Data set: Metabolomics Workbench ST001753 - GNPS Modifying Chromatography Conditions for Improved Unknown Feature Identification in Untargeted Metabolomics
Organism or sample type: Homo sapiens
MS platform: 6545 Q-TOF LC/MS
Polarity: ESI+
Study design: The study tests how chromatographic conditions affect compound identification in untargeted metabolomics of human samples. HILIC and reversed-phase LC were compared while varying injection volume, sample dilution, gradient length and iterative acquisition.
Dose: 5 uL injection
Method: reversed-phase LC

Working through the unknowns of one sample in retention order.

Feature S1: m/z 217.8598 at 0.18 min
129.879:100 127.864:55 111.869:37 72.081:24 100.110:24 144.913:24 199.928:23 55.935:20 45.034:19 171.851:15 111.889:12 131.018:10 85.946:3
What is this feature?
Likely inorganic or metal-containing ion. This scan alone may not settle the call. (p = 0.78)

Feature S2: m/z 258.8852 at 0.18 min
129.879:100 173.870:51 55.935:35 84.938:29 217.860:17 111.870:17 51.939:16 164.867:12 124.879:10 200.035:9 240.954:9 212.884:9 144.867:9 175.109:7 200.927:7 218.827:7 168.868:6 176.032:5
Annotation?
Likely inorganic or metal-containing ion. (p = 0.80)

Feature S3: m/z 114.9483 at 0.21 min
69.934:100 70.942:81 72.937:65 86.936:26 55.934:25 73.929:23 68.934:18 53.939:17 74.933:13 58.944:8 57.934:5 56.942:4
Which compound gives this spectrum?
Likely inorganic or metal-containing ion. (p = 0.80)

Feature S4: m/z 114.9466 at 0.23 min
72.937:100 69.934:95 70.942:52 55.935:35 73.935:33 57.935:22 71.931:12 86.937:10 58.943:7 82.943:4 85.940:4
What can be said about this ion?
Likely inorganic or metal-containing ion. (p = 0.80)

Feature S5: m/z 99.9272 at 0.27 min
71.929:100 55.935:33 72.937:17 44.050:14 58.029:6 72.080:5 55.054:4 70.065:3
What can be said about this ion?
Likely inorganic or metal-containing ion. (p = 0.80)

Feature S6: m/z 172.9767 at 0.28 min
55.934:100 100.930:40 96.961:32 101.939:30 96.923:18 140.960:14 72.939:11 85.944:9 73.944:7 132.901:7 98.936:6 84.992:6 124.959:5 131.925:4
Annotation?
Likely inorganic or metal-containing ion. (p = 0.80)

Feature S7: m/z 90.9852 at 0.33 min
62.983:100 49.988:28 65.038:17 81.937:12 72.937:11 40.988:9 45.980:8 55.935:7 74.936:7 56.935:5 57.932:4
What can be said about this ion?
Likely inorganic or metal-containing ion. (p = 0.80)

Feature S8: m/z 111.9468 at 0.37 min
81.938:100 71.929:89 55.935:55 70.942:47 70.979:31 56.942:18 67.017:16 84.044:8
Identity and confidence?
Likely inorganic or metal-containing ion. (p = 0.80)

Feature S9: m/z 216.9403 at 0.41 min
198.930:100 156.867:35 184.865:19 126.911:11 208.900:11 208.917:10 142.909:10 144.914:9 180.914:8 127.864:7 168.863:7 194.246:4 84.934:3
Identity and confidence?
Likely inorganic or metal-containing ion. (p = 0.80)

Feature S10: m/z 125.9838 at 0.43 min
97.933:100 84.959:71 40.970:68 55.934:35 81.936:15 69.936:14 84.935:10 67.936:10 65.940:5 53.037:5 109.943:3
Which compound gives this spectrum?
Likely inorganic or metal-containing ion. (p = 0.80)

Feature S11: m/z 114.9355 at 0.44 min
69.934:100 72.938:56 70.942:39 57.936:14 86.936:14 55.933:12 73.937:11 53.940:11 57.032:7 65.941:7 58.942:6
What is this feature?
Likely inorganic or metal-containing ion. (p = 0.80)

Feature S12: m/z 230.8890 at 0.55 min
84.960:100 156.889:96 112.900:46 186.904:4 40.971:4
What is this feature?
Likely inorganic or metal-containing ion. (p = 0.80)

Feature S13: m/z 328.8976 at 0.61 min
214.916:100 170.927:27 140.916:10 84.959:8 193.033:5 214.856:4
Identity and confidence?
Likely inorganic or metal-containing ion. (p = 0.80)

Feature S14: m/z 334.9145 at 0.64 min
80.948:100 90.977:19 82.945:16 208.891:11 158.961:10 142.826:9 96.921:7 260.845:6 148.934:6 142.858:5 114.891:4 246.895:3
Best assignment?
Likely inorganic or metal-containing ion. (p = 0.80)

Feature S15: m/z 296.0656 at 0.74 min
104.107:100[C5H14NO+] 176.029:62 86.096:59[C5H12N+] 134.070:19 236.991:17[C5H11KO6P+ (C3H9N lost)] 134.017:14 61.028:13[C2H5O2+] 87.099:11 236.853:10 134.888:10 132.066:9[C5H10NO3+] 296.062:9[C8H20KNO6P+ precursor] 69.072:8 125.016:7 83.051:7 105.110:7 181.008:7 117.065:6
Which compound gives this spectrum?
Tentatively Glycero-3-phosphocholine, C[N+](C)(C)CCOP(=O)([O-])OCC(O)CO (C8H20NO6P, [M+K]+). This ion alone may not settle the call. (p = 0.59)

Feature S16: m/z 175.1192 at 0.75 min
70.065:100[C4H8N+] 60.056:43 116.070:20[C5H10NO2+ (CH5N3 lost)] 88.042:19 112.040:10 56.049:7[C3H6N+]
What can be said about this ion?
Tentatively Arginine, NC(N)=NCCCC(N)C(=O)O or a related isomer (C6H14N4O2, [M+H]+). (p = 0.54).
Possible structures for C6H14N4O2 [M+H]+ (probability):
  Arginine, NC(N)=NCCCC(N)C(=O)O (44%)
  none of these (56%)

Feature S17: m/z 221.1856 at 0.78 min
104.107:100[C5H14NO+] 56.051:18 146.017:10 74.057:7 83.051:7
What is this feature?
Best ion formula, uncertain: C10H25N2O3+. (p = 0.59)

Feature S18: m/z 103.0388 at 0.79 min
43.018:100[C2H3O+ (C2H4O2 lost)] 57.034:41[C3H5O+ (CH2O2 lost)] 57.053:26 44.999:16 61.029:14[C2H5O2+ (C2H2O lost)] 45.053:13 56.051:10 59.070:7 41.038:5[C3H5+ (CH2O3 lost)] 74.922:5
Which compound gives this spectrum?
Tentatively Acetoacetic acid, CC(=O)CC(=O)O (C4H6O3, [M+H]+). (p = 0.57).
Possible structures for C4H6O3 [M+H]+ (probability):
  Acetoacetic acid, CC(=O)CC(=O)O (57%)
  none of these (43%)

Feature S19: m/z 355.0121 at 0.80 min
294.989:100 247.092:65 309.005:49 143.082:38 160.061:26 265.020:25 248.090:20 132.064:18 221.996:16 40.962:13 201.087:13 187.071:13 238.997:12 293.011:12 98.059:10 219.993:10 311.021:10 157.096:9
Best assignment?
Mass differences fit CH2O2 to 309.005, C2H4O2 to 294.989. Small ions: 132.064 C5H10NO3+. No formula scored well. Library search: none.

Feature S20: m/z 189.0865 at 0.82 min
56.050:100[C3H6N+] 102.055:100[C4H8NO2+ (C3H5NO2 lost)] 84.081:25[C5H10N+] 72.082:13 70.065:12[C4H8N+] 83.061:11[C4H7N2+] 100.114:9 84.045:7[C4H6NO+] 88.038:7[C3H6NO2+] 99.091:6[C5H11N2+ (C2H2O4 lost)] 43.018:5[C2H3O+] 143.081:5[C6H11N2O2+ (CH2O2 lost)] 98.059:5[C5H8NO+ (C2H5NO3 lost)] 146.044:5[C5H8NO4+ (C2H5N lost)] 145.096:4[C6H13N2O2+ (CO2 lost)] 130.086:4 74.057:3 160.059:3
Identity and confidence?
Tentatively 2-[3-(carboxymethyl)imidazolidin-1-yl]acetic acid, O=C(O)CN1CCN(CC(=O)O)C1 (C7H12N2O4, [M+H]+). (p = 0.58).
Possible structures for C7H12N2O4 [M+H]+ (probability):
  2-[3-(carboxymethyl)imidazolidin-1-yl]acetic acid, O=C(O)CN1CCN(CC(=O)O)C1 (58%)
  none of these (42%)

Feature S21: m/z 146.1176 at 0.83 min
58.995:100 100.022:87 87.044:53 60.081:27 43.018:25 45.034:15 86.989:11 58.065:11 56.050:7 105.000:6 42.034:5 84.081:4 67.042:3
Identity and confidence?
Ion formula C7H16NO2+; adduct and structure open. Some main peaks are unassigned, so the spectrum may be mixed.

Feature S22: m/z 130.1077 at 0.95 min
84.044:100 84.081:62 56.050:55 71.060:52[C3H7N2+ (CH5N3 lost)] 60.055:40 46.066:25[C2H8N+ (C2H4N4 lost)] 88.086:23[C3H10N3+ (CH2N2 lost)] 41.039:22 85.051:20 43.030:20 71.050:14 73.027:13 94.030:9 103.055:8 130.108:8[C4H12N5+ precursor] 42.034:7[C2H4N+ (C2H8N4 lost)] 83.060:7 65.940:7
Identity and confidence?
Best ion formula, uncertain: C4H12N5+. The call may need more than this one scan. (p = 0.60)

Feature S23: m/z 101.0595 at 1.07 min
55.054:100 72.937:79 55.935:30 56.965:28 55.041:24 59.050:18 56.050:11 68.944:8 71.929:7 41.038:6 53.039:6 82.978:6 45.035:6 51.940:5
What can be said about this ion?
Likely formula C5H8O2 ([M+H]+, ion C5H9O2+). Some main peaks are unassigned, so the spectrum may be mixed.

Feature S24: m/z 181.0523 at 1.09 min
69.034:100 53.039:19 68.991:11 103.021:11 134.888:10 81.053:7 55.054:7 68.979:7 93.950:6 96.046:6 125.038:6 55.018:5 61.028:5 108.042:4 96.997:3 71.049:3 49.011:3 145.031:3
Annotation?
Small ions: 61.028 C2H5O2+, 55.054 C4H7+, 53.039 C4H5+. Formula candidates: C6H13O4S+ (58% of fragment height). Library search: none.

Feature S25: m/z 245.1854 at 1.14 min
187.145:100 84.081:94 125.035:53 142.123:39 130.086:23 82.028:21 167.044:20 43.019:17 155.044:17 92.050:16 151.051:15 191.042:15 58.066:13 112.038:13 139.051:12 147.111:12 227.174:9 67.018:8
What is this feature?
Best ion formula, uncertain: C12H25N2O3+.
